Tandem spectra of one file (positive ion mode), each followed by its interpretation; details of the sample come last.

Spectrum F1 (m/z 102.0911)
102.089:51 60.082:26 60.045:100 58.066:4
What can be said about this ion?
Formula candidates: C5H12NO+ (95% of fragment height). Assuming C5H12NO+: assigned ions: 60.082 C3H10N+, 60.045 C2H6NO+, 58.066 C3H8N+. Elutes at 0.1 min.

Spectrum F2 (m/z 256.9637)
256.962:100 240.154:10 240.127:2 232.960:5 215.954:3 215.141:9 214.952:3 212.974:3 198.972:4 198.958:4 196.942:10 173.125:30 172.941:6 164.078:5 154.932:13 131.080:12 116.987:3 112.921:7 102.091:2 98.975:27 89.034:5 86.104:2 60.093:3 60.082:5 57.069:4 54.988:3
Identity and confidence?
Likely inorganic or metal-containing ion. (p = 0.80). Elutes at 0.1 min.

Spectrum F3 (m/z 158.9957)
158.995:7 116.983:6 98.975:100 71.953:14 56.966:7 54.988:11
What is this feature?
Likely inorganic or metal-containing ion. (p = 0.80). Elutes at 0.1 min.

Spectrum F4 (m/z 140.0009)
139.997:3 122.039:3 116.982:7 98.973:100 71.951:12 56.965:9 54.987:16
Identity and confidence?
Likely inorganic or metal-containing ion. (p = 0.80). Elutes at 0.2 min.

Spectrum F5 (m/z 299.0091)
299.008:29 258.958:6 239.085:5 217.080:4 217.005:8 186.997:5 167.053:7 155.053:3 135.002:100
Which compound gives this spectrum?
Formula candidates: C7H12N2O7PS+ (67% of fragment height). Elutes at 0.4 min.

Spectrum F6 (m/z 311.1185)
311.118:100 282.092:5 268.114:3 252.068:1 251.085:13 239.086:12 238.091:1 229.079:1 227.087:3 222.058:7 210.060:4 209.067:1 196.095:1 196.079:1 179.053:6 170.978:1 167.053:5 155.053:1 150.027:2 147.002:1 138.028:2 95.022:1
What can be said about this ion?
Tentative composition C8H16N8NaO4+. (p = 0.59). Elutes at 0.4 min.
Candidates for C8H16N8O4 [M+Na]+, with the chance of each: O=C1NCNC(=O)NCNC(=O)NCNC(=O)NCN1 (in silico): 0.17; something else: 0.83
Annotated peaks: 311.118 = C8H16N8NaO4+ precursor; 282.092 = C7H13N7NaO4+; 268.114 = C7H15N7NaO3+; 252.068 = C7H11N5NaO4+; 251.085 = C7H12N6NaO3+; 238.091 = C7H13N5NaO3+; 222.058 = C6H9N5NaO3+; 150.027 = C4H5N3NaO2+

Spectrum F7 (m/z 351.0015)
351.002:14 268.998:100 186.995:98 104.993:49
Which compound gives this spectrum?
Reads as salt cluster ion (C8H12O8Na5+). (p = 0.88). Elutes at 0.4 min.

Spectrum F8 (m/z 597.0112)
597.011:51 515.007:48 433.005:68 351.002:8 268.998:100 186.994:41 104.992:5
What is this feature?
Reads as salt cluster ion (C14H21O14Na8+). (p = 0.87). Elutes at 0.4 min.

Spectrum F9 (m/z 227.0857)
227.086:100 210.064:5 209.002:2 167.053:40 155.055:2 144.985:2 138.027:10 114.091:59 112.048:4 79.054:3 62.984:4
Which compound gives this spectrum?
Tentative composition C5H12N6NaO3+. (p = 0.57). Elutes at 0.4 min.
Candidates for C5H12N6O3 [M+Na]+, with the chance of each: Dimethylene triurea, NC(=O)NCNC(=O)NCNC(N)=O: 0.36; something else: 0.64
Annotated peaks: 227.086 = C5H12N6NaO3+ precursor; 167.053 = C4H8N4NaO2+; 138.027 = C3H5N3NaO2+

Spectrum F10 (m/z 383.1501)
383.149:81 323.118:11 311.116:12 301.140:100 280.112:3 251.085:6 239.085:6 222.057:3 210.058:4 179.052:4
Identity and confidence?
Not annotated. Elutes at 0.4 min.

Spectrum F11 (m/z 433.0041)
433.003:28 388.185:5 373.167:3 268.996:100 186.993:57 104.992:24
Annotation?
Reads as salt cluster ion (C10H15O10Na6+). (p = 0.83). Elutes at 0.4 min.

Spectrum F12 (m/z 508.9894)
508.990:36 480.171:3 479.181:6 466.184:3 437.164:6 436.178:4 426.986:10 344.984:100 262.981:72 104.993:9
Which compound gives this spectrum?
Likely inorganic or metal-containing ion. (p = 0.80). Elutes at 0.4 min.

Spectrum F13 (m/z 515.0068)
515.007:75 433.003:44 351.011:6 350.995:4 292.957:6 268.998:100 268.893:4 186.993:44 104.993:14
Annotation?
Reads as salt cluster ion (C12H18O12Na7+). (p = 0.92). Elutes at 0.4 min.

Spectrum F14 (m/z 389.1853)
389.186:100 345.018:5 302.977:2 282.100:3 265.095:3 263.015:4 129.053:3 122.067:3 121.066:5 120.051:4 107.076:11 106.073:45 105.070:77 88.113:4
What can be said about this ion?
Low-mass fragments fit 105.070 C8H9+, 88.113 C5H14N+. Elutes at 0.5 min.

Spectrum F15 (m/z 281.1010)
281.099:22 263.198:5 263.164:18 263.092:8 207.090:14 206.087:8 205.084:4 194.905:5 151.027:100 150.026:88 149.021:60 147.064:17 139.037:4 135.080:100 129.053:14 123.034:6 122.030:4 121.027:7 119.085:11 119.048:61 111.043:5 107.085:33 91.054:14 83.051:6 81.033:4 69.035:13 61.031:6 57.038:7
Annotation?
Neutral losses: C6H10O5 to 119.048. Low-mass fragments fit 107.085 C8H11+, 91.054 C7H7+, 69.035 C4H5O+. Elutes at 0.6 min.

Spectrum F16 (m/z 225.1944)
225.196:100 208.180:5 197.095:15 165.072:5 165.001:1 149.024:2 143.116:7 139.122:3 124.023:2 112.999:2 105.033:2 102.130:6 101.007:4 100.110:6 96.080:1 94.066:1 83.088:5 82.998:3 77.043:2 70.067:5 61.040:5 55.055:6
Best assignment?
Low-mass fragments fit 100.110 C6H14N+. Elutes at 0.7 min.

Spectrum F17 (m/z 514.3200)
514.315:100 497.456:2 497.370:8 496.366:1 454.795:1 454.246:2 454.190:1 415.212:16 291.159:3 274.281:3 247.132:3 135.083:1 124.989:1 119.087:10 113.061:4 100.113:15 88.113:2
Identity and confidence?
Low-mass fragments fit 100.113 C6H14N+, 88.113 C5H14N+. Formula candidates: C27H48NO6S+ (61% of fragment height). Elutes at 0.8 min.

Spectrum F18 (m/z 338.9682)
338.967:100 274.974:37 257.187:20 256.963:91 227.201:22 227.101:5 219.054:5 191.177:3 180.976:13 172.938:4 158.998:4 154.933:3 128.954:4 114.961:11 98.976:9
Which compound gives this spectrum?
Likely inorganic or metal-containing ion. (p = 0.80). Elutes at 0.9 min.

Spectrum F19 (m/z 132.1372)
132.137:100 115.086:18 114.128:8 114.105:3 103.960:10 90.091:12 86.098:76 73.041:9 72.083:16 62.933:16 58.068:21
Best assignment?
C7H18NO+; most likely C7H17NO as [M+H]+. No structure assigned. Class: Organonitrogen compounds. (p = 0.90). Elutes at 0.9 min.
Annotated peaks: 132.137 = C7H18NO+ precursor; 114.128 = C7H16N+; 90.091 = C4H12NO+; 86.098 = C5H12N+

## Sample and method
Sample: method: QTOF positive mode; material: lipid standards; run type: standard
Project: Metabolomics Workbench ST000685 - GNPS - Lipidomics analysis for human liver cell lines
Keywords: Metabolomics Workbench, ST000685, MS analysis
